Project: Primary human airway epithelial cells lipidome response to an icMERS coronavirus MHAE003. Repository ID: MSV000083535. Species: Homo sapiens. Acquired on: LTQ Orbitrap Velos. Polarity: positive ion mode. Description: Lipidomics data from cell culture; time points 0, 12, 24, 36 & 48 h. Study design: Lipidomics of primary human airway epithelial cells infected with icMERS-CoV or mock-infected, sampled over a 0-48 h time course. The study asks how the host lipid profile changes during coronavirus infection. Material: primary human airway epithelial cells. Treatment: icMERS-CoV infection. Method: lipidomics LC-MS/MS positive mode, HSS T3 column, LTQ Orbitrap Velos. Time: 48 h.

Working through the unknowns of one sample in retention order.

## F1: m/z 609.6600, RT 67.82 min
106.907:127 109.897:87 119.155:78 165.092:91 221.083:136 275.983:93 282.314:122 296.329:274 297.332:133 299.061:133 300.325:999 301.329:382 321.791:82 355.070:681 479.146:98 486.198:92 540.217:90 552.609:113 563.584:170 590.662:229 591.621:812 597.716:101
Reads as inorganic or metal-containing ion. A better scan would help confirm this.

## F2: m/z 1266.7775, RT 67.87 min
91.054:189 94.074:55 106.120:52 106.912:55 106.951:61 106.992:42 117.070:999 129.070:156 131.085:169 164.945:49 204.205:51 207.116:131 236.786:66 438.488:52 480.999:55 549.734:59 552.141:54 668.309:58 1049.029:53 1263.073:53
Small ions: 131.085 C10H11+, 129.070 C10H9+, 117.070 C9H9+, 91.054 C7H7+.

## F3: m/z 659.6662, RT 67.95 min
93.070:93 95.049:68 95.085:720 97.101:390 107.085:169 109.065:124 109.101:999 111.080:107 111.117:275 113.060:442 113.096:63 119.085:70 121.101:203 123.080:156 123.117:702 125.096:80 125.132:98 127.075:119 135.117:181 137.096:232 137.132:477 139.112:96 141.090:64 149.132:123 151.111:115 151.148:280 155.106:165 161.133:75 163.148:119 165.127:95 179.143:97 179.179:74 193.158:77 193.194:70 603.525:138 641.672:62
Candidate ion formulas, none certain: C45H87O2+ (96% of fragment height). Assuming C45H87O2+: fragment formulas: 193.194 C14H25+, 193.158 C13H21O+, 179.179 C13H23+, 179.143 C12H19O+, 165.127 C11H17O+, 163.148 C12H19+, 161.133 C12H17+, 155.106 C9H15O2+, 151.148 C11H19+, 151.111 C10H15O+, 149.132 C11H17+, 141.090 C8H13O2+, 139.112 C9H15O+, 137.132 C10H17+, 137.096 C9H13O+, 135.117 C10H15+, 127.075 C7H11O2+, 125.132 C9H17+, 125.096 C8H13O+, 123.117 C9H15+, 123.080 C8H11O+, 121.101 C9H13+, 119.085 C9H11+, 113.096 C7H13O+, 113.060 C6H9O2+, 111.117 C8H15+, 111.080 C7H11O+, 109.101 C8H13+, 109.065 C7H9O+, 107.085 C8H11+, 97.101 C7H13+, 95.085 C7H11+, 95.049 C6H7O+, 93.070 C7H9+.

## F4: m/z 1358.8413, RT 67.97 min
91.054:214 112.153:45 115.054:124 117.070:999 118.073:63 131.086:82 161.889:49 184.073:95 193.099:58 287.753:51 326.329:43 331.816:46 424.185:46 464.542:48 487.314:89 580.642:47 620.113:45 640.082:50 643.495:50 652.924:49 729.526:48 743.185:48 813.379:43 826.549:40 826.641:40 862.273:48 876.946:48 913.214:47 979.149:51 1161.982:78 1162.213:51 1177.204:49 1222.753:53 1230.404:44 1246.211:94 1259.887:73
Small ions: 131.086 C10H11+, 117.070 C9H9+, 115.054 C9H7+, 91.054 C7H7+.

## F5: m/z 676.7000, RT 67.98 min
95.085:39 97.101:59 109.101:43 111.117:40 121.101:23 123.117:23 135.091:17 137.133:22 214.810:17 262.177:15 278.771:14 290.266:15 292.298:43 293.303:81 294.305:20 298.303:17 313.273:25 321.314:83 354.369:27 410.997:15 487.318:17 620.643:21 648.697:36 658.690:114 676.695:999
Precursor loses H2O to 658.690. Small ions: 137.133 C10H17+, 135.091 C8H11N2+, 123.117 C9H15+, 121.101 C9H13+, 111.117 C8H15+, 109.101 C8H13+, 97.101 C7H13+, 95.085 C7H11+.

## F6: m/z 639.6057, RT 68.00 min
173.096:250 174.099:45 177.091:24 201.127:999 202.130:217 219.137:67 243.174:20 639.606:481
Candidate ion formulas, none certain: C44H79O2+ (77% of fragment height). The first would be C44H78O2 as [M+H]+. Assuming C44H79O2+: fragment formulas: 219.137 C14H19O2+, 201.127 C14H17O+, 173.096 C12H13O+.

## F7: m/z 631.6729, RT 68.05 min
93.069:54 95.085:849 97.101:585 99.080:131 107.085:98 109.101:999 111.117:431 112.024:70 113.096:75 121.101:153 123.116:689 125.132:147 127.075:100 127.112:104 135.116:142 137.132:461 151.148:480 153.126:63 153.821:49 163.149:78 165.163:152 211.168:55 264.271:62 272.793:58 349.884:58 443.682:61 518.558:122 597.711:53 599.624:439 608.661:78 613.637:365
Small ions: 165.163 C12H21+, 151.148 C11H19+, 137.132 C10H17+, 135.116 C10H15+, 127.112 C8H15O+, 125.132 C9H17+, 123.116 C9H15+, 121.101 C9H13+, 111.117 C8H15+, 109.101 C8H13+, 107.085 C8H11+, 97.101 C7H13+, 95.085 C7H11+. Candidate ion formulas, none certain: C44H87O+ (76% of fragment height).

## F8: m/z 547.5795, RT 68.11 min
93.070:156[C7H9+] 95.085:999[C7H11+] 97.101:620[C7H13+] 99.081:177[C6H11O+] 106.846:62 107.073:53 107.085:223[C8H11+] 109.101:964[C8H13+] 111.117:343[C8H15+] 121.101:381[C9H13+] 123.117:706[C9H15+] 125.133:94[C9H17+] 131.963:58 135.116:231[C10H15+] 137.132:306[C10H17+] 149.132:124[C11H17+] 151.147:306[C11H19+] 163.915:51 165.163:194[C12H21+] 264.268:79 278.283:185 424.149:58 518.958:72
Best ion formula, uncertain: C38H75O+.
